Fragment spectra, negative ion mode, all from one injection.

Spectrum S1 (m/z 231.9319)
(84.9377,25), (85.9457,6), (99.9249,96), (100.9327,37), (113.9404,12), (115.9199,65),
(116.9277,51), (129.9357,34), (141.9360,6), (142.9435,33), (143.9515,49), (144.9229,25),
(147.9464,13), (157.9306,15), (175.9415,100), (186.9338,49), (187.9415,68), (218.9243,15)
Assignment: Likely inorganic or metal-containing ion. Elutes at 13.7 min.

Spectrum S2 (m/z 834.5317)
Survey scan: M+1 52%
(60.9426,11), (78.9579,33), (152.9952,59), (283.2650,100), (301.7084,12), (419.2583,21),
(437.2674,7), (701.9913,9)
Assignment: Ion C46H77NO10P-, likely [M-H]- of C46H78NO10P; structure open. This scan alone may not settle the call. Elutes at 13.7 min.
Peak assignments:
- 419.2583: C21H40O6P-
- 283.2650: C18H35O2-

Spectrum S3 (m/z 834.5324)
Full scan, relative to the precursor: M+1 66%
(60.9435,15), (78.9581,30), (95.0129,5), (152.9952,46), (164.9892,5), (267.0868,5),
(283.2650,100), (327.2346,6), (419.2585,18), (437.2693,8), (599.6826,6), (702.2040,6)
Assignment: Ion C46H77NO10P-, likely [M-H]- of C46H78NO10P; structure open. Class: Glycerophospholipids. This scan alone may not settle the call. Elutes at 13.5 min.
Peak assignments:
- 437.2693: C21H42O7P-
- 419.2585: C21H40O6P-
- 327.2346: C22H31O2-
- 283.2650: C18H35O2-

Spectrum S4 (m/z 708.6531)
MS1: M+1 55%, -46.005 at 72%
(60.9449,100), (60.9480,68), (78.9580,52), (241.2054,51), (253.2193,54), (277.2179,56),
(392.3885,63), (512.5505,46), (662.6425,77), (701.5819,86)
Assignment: Ion formula probably C44H86NO5-. Elutes at 13.4 min.

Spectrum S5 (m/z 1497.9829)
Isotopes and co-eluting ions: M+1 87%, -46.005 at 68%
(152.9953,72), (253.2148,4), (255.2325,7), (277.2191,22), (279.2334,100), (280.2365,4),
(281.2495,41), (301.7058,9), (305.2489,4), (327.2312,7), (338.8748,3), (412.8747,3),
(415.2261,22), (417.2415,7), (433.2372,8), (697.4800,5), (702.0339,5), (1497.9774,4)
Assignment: Ion formula probably C85H143O17P2-. Elutes at 14.0 min.
Peak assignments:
- 1497.9774: C85H143O17P2- precursor
- 433.2372: C21H38O7P-
- 417.2415: C21H38O6P-
- 415.2261: C21H36O6P-
- 327.2312: C15H36O5P-
- 305.2489: C20H33O2-
- 281.2495: C18H33O2-
- 279.2334: C18H31O2-
- 277.2191: C18H29O2-

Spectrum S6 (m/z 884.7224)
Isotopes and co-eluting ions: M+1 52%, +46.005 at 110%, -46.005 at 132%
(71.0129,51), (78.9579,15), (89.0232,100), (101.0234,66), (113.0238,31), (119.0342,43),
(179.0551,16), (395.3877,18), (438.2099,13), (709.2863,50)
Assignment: Ion formula probably C51H98NO10-. Elutes at 13.3 min.

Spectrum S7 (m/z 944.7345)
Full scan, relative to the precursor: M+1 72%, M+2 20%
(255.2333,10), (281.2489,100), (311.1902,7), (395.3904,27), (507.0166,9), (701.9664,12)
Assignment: Ion C53H103NO10P-, likely [M+HCOO]- of C52H102NO8P; structure open. Elutes at 13.7 min.
Peak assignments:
- 395.3904: C26H51O2-
- 281.2489: C18H33O2-
- 255.2333: C16H31O2-

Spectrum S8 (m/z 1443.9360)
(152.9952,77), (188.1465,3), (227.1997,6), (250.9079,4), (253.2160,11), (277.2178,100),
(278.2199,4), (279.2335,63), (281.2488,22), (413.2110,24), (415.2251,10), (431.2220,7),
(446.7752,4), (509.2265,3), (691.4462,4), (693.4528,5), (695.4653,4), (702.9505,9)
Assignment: Ion C81H137O17P2-, likely [M-H]- of C81H138O17P2; structure open. Elutes at 13.6 min.
Peak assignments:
- 431.2220: C21H36O7P-
- 413.2110: C21H34O6P-
- 279.2335: C18H31O2-
- 277.2178: C18H29O2-

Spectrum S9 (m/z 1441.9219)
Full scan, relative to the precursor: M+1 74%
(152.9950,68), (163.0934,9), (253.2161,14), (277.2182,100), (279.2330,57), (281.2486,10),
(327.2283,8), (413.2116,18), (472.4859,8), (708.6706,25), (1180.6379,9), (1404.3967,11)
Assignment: Ion formula probably C81H135O17P2-. This scan alone may not settle the call. Elutes at 13.4 min.

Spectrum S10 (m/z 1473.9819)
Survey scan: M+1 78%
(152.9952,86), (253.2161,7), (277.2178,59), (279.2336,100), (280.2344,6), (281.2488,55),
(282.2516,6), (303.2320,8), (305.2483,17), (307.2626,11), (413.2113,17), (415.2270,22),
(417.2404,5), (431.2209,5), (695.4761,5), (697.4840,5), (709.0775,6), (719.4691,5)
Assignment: Ion C83H143O17P2-, likely [M-H]- of C83H144O17P2; structure open. Elutes at 14.1 min.
Peak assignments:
- 431.2209: C21H36O7P-
- 415.2270: C21H36O6P-
- 413.2113: C21H34O6P-
- 281.2488: C18H33O2-
- 279.2336: C18H31O2-
- 277.2178: C18H29O2-

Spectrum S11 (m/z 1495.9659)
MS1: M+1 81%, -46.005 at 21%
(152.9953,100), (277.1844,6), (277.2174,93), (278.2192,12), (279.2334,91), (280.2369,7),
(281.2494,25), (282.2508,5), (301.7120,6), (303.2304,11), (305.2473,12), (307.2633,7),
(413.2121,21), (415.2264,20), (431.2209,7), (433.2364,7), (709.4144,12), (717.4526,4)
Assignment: Ion formula probably C85H141O17P2-. Elutes at 13.5 min.

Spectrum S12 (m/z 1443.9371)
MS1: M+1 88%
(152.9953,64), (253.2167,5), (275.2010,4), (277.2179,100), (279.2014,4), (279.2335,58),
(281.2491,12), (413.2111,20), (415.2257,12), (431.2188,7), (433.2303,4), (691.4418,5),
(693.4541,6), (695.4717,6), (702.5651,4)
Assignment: Ion C81H137O17P2-, likely [M-H]- of C81H138O17P2; structure open. Elutes at 13.4 min.
Peak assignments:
- 413.2111: C21H34O6P-
- 281.2491: C18H33O2-
- 279.2335: C18H31O2-
- 277.2179: C18H29O2-

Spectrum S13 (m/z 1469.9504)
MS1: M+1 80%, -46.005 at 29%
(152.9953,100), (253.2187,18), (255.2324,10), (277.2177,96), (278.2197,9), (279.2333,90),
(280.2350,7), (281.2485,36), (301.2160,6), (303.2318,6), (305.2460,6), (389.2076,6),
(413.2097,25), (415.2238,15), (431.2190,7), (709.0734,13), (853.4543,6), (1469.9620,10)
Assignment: Ion formula probably C81H140NaO17P2-. Class: Glycerophospholipids. This ion alone may not settle the call. Elutes at 13.7 min.
Peak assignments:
- 1469.9620: C81H140NaO17P2- precursor
- 431.2190: C19H37NaO7P-
- 415.2238: C19H37NaO6P-
- 413.2097: C19H35NaO6P-
- 303.2318: C18H32NaO2-
- 301.2160: C18H30NaO2-
- 281.2485: C16H34NaO2-
- 279.2333: C18H31O2-
- 277.2177: C18H29O2-
- 253.2187: C16H29O2-

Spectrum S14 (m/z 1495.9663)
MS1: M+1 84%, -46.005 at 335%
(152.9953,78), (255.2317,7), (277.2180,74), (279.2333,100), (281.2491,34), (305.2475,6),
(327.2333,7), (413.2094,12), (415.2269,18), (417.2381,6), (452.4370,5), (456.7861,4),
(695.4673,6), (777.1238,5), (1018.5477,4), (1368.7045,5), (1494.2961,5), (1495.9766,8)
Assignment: Ion formula probably C83H142NaO17P2-. This ion alone may not settle the call. Elutes at 13.9 min.
Peak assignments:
- 1495.9766: C83H142NaO17P2- precursor
- 413.2094: C19H35NaO6P-
- 305.2475: C18H34NaO2-
- 281.2491: C18H33O2-
- 279.2333: C18H31O2-
- 277.2180: C18H29O2-

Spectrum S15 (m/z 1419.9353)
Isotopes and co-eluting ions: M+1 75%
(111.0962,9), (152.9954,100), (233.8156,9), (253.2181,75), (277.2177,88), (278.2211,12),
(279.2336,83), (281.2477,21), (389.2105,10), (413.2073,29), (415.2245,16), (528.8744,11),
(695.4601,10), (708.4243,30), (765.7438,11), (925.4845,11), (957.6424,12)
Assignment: Ion formula probably C79H137O17P2-. This spectrum alone may not be enough to confirm it. Elutes at 13.4 min.
Peak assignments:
- 389.2105: C19H34O6P-
- 279.2336: C18H31O2-
- 277.2177: C18H29O2-
- 253.2181: C16H29O2-

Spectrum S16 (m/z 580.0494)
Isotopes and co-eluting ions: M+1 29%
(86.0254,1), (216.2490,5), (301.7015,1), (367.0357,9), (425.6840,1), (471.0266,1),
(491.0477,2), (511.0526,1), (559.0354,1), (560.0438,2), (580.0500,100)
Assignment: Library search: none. Formula: undetermined. Losses from the precursor: HF to 560.0438. By mass alone: 86.0254 C3H4NO2-. Elutes at 13.3 min.

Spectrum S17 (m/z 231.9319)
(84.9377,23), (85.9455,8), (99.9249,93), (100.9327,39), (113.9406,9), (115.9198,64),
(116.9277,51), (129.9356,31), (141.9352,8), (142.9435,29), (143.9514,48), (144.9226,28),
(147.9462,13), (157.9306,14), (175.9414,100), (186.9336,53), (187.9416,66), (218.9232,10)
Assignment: Likely inorganic or metal-containing ion. Elutes at 14.1 min.

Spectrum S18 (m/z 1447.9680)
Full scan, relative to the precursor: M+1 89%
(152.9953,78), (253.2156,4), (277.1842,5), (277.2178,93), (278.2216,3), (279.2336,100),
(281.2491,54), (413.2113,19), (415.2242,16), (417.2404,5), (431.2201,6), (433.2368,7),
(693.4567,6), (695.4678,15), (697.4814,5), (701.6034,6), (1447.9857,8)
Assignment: Ion C81H141O17P2-, likely [M-H]- of C81H142O17P2; structure open. Elutes at 14.0 min.
Peak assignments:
- 1447.9857: C81H141O17P2- precursor
- 433.2368: C21H38O7P-
- 413.2113: C21H34O6P-
- 281.2491: C18H33O2-
- 279.2336: C18H31O2-
- 277.2178: C18H29O2-

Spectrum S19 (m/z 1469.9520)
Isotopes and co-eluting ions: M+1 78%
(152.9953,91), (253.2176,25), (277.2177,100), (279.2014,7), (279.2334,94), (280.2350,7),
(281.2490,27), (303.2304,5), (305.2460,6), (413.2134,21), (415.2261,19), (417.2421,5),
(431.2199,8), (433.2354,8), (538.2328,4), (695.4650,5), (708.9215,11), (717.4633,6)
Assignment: Ion formula probably C83H139O17P2-. Class: Glycerophospholipids. Elutes at 13.5 min.
Peak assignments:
- 417.2421: C21H38O6P-
- 415.2261: C21H36O6P-
- 413.2134: C28H29O3-
- 281.2490: C18H33O2-
- 279.2334: C18H31O2-
- 277.2177: C18H29O2-
- 253.2176: C16H29O2-

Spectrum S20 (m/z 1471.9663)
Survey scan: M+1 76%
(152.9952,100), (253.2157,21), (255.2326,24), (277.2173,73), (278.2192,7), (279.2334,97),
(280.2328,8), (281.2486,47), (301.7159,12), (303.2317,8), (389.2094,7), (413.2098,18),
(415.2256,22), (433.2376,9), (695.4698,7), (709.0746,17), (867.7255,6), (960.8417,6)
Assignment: Ion formula probably C83H141O17P2-. Elutes at 13.9 min.

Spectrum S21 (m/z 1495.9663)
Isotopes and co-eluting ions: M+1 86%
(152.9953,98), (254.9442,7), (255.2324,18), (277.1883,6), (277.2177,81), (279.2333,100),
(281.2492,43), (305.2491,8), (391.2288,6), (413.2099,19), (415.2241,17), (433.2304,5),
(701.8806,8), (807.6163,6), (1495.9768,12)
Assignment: Ion formula probably C83H142NaO17P2-. This ion alone may not settle the call. Elutes at 14.0 min.
Peak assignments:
- 1495.9768: C83H142NaO17P2- precursor
- 415.2241: C19H37NaO6P-
- 413.2099: C19H35NaO6P-
- 391.2288: C26H31O3-
- 305.2491: C20H33O2-
- 281.2492: C18H33O2-
- 279.2333: C18H31O2-
- 277.2177: C18H29O2-

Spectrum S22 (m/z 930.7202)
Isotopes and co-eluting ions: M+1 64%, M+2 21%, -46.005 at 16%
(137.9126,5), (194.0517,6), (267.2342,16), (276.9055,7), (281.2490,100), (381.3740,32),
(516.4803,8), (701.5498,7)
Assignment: Ion formula probably C52H101NO10P-. Elutes at 13.4 min.
Peak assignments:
- 701.5498: C40H78O7P-
- 516.4803: C34H62NO2-
- 281.2490: C18H33O2-
- 267.2342: C17H31O2-

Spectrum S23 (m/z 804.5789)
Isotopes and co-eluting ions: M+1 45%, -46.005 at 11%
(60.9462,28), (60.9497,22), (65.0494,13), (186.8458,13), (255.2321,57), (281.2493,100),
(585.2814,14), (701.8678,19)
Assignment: The ion is C43H83NO10P-. This scan alone may not settle the call. Elutes at 13.8 min.

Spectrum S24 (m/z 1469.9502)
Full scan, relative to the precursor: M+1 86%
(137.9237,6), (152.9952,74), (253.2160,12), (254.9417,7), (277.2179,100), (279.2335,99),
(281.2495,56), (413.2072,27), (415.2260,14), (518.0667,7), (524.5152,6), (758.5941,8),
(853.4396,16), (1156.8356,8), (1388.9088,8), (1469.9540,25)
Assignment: A weak lead: CL 72:8, C81H142O17P2, [M+Na-2H]-. This ion alone may not settle the call. Elutes at 13.9 min.
Peak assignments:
- 1469.9540: C81H140NaO17P2- precursor
- 281.2495: C18H33O2-
- 279.2335: C18H31O2-
- 277.2179: C18H29O2-
- 253.2160: C14H30NaO2-

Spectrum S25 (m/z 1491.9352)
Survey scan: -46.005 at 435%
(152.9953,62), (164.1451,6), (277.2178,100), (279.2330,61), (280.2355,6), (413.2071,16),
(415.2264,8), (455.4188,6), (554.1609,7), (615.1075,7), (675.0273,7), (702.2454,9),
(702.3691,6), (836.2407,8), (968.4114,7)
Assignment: Ion formula probably C83H138NaO17P2-. This ion alone may not settle the call. Elutes at 13.3 min.

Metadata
Sample origin: Danio rerio
Acquired on: Thermo Q Exactive HF-X Orbitrap
Study design: Lipidomics of skeletal muscle from zebrafish lacking Tango2, a gene mutated in human episodic rhabdomyolysis, compared with wild-type siblings. The study asks how Tango2 deficiency alters glycerolipid composition at the basal state.
Material: muscle
Method: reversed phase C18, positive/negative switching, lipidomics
Time: 4 weeks
Genotype: tango2 mutant
Run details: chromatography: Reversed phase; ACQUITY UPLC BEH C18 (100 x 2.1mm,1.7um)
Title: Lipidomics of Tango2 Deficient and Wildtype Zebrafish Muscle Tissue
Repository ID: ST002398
